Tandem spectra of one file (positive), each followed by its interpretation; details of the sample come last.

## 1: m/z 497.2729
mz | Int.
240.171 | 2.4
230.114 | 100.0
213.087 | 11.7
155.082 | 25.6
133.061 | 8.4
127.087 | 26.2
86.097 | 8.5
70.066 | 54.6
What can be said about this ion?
[M+H]+ of C22H36N6O7; a weak lead is CCC(C)C(NC(=O)C1CCCN1C(=O)CN)C(=O)N1CCCC1C(=O)NC(CC(N)=O)C(=O)O or something close to it. Class: Polypeptides. Confidence 0.52. Retention time: 2.0 min.
Assigned peaks: 70.066 C4H8N+; 86.097 C5H12N+; 127.087 C6H11N2O+; 133.061 C4H9N2O3+; 155.082 C7H11N2O2+; 213.087 C9H13N2O4+; 230.114 C9H16N3O4+
Possible structures for C22H36N6O7 [M+H]+ (probability): CCC(C)C(NC(=O)C1CCCN1C(=O)CN)C(=O)N1CCCC1C(=O)NC(CC(N)=O)C(=O)O 20%; CC(C)CC(NC(=O)C1CCCN1C(=O)CN)C(=O)N1CCCC1C(=O)NC(CC(N)=O)C(=O)O (in silico) 6%; not listed 74%

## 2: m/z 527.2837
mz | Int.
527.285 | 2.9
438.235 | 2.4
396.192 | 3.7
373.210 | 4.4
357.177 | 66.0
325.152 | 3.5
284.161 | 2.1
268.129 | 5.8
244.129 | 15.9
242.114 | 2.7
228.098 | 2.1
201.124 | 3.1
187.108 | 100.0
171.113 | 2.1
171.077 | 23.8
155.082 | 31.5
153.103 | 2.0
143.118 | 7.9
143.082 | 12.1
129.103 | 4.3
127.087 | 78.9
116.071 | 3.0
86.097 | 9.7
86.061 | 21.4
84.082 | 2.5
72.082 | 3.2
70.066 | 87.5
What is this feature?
C23H39N6O8+; most likely C23H38N6O8 as [M+H]+. No structure assigned. Confidence 0.86. Retention time: 1.9 min.
Assigned peaks: 70.066 C4H8N+; 86.061 C4H8NO+; 86.097 C5H12N+; 127.087 C6H11N2O+; 129.103 C6H13N2O+; 143.082 C6H11N2O2+; 143.118 C7H15N2O+; 155.082 C7H11N2O2+; 171.077 C7H11N2O3+; 187.108 C8H15N2O3+; 244.129 C10H18N3O4+; 268.129 C12H18N3O4+; 357.177 C15H25N4O6+; 527.285 precursor

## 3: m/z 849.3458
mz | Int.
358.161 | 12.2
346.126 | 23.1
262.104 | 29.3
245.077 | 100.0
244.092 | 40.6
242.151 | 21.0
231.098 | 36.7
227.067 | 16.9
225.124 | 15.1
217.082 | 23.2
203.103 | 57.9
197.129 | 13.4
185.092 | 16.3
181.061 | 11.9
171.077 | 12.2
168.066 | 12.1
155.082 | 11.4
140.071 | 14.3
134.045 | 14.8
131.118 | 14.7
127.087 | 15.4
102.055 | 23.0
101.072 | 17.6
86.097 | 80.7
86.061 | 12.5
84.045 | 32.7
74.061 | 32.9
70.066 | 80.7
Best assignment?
Best ion formula, uncertain: C33H53N8O18+. This scan alone may not settle the call. Confidence 0.55. Retention time: 2.0 min.
Assigned peaks: 70.066 C4H8N+; 74.061 C3H8NO+; 84.045 C4H6NO+; 86.061 C4H8NO+; 86.097 C5H12N+; 101.072 C4H9N2O+; 102.055 C4H8NO2+; 127.087 C6H11N2O+; 131.118 C6H15N2O+; 134.045 C4H8NO4+; 140.071 C7H10NO2+; 155.082 C7H11N2O2+; 168.066 C8H10NO3+; 171.077 C7H11N2O3+; 181.061 C8H9N2O3+; 185.092 C8H13N2O3+; 197.129 C10H17N2O2+; 203.103 C8H15N2O4+; 217.082 C8H13N2O5+; 225.124 C11H17N2O3+; 227.067 C9H11N2O5+; 231.098 C9H15N2O5+; 242.151 C11H20N3O3+; 244.092 C7H12N6O4+•; 245.077 C9H13N2O6+; 262.104 C9H16N3O6+

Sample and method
Species: Bacteroides thetaiotaomicron
Instrument: Q Exactive
Study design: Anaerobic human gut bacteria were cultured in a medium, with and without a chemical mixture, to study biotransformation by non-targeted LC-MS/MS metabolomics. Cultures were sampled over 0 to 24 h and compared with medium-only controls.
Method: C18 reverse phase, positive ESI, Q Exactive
Treatment: no chemical mixture (control)
Extract: methanol-water 1:1
Strain: VPI-5482
Time: 18 h
Project: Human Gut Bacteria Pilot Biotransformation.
